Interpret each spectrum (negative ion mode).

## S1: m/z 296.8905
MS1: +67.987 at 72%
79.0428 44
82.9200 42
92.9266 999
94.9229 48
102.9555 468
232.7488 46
Reads as inorganic or metal-containing ion. A better scan would help confirm this. tR 19.0 min. Energy setting: 25.

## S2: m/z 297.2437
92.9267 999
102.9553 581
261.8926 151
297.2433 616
The ion is C18H33O3-. Possibly formed in the source. Some main peaks are unassigned, so the spectrum may be mixed. The spectrum may be mixed. tR 18.9 min. Energy setting: 25.

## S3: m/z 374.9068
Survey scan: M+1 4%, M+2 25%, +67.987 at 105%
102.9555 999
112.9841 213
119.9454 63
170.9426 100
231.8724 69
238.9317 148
Probably not a sample metabolite as such: salt cluster ion, C5H5O10ClNa5-. tR 18.8 min. Energy setting: 25.

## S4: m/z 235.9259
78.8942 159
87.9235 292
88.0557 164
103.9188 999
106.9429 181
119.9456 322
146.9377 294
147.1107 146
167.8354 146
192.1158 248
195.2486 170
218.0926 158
Reads as inorganic or metal-containing ion. tR 18.9 min. Energy setting: 25.

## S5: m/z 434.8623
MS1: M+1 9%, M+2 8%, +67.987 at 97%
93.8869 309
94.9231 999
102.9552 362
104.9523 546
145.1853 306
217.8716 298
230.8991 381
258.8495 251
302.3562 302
Reads as inorganic or metal-containing ion. tR 18.9 min. Energy setting: 25.

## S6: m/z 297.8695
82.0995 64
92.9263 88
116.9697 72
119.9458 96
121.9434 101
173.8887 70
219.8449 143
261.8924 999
Reads as inorganic or metal-containing ion. tR 19.0 min. Energy setting: 25.

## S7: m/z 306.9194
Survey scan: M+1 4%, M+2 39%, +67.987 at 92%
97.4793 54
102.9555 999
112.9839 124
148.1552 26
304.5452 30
Reads as inorganic or metal-containing ion. A better scan would help confirm this. tR 19.0 min. Energy setting: 25.

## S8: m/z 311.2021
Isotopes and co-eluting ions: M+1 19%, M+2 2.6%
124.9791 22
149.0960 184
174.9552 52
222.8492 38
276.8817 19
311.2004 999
Likely formula C21H28O2 ([M-H]-, ion C21H27O2-). tR 18.8 min. Energy setting: 25.

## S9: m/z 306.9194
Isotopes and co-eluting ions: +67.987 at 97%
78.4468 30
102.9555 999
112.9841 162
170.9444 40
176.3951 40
Reads as inorganic or metal-containing ion. tR 18.7 min. Energy setting: 25.

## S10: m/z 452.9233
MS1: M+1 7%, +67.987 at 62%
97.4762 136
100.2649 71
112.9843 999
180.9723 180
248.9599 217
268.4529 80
Reads as inorganic or metal-containing ion. tR 19.0 min. Energy setting: 25.

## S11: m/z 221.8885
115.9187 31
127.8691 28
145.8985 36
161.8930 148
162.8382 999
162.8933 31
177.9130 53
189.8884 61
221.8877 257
Reads as inorganic or metal-containing ion. tR 18.9 min. Energy setting: 25.

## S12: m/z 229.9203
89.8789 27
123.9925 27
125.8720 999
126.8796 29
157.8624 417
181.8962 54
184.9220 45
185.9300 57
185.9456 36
Reads as inorganic or metal-containing ion. tR 18.9 min. Energy setting: 25.

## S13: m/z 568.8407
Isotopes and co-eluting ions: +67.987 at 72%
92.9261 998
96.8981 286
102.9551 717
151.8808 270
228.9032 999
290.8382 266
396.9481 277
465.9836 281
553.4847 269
Reads as inorganic or metal-containing ion. A better scan would help confirm this. tR 19.0 min. Energy setting: 25.

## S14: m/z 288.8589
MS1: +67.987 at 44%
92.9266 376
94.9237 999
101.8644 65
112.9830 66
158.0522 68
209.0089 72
Reads as inorganic or metal-containing ion. A better scan would help confirm this. tR 18.9 min. Energy setting: 25.

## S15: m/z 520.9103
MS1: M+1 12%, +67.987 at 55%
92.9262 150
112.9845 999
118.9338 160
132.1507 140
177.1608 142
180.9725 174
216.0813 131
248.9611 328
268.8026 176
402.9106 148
Reads as inorganic or metal-containing ion. tR 18.8 min. Energy setting: 25.

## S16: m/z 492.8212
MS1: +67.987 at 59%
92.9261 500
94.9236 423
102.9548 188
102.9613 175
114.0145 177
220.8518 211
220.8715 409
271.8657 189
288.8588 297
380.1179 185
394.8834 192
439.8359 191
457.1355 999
Reads as inorganic or metal-containing ion. tR 18.8 min. Energy setting: 25.

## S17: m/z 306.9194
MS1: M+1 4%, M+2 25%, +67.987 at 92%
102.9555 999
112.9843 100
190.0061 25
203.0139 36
Reads as inorganic or metal-containing ion. tR 18.9 min. Energy setting: 25.

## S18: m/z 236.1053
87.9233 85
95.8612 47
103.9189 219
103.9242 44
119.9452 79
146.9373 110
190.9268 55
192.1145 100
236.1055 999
Reads as inorganic or metal-containing ion. The spectrum may be mixed. tR 18.8 min. Energy setting: 25.

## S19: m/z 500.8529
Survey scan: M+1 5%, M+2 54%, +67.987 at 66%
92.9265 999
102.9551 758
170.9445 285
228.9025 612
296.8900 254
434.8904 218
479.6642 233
Reads as inorganic or metal-containing ion. tR 18.9 min. Energy setting: 25.

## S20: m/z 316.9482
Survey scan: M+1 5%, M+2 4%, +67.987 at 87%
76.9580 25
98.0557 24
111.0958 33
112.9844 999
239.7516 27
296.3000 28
Reads as inorganic or metal-containing ion. tR 18.8 min. Energy setting: 25.

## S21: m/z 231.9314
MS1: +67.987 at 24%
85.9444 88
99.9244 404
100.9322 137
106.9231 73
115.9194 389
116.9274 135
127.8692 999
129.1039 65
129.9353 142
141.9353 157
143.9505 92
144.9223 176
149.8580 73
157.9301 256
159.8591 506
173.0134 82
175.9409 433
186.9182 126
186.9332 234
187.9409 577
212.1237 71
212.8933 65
Reads as inorganic or metal-containing ion. tR 18.7 min. Energy setting: 25.

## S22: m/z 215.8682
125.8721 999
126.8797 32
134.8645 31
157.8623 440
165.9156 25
Reads as inorganic or metal-containing ion. A better scan would help confirm this. tR 19.1 min. Energy setting: 25.

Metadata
Organism or sample type: Homo sapiens
Mass spectrometer: Thermo Q Exactive Orbitrap
Material: renal cancer cells
Extract: methanol-chloroform lipid extraction
Medium: DMEM with 10% fetal bovine serum
Strain: RCC4
Genotype: STBD1 knockdown (shSTBD1)
Method: negative ion mode
Study: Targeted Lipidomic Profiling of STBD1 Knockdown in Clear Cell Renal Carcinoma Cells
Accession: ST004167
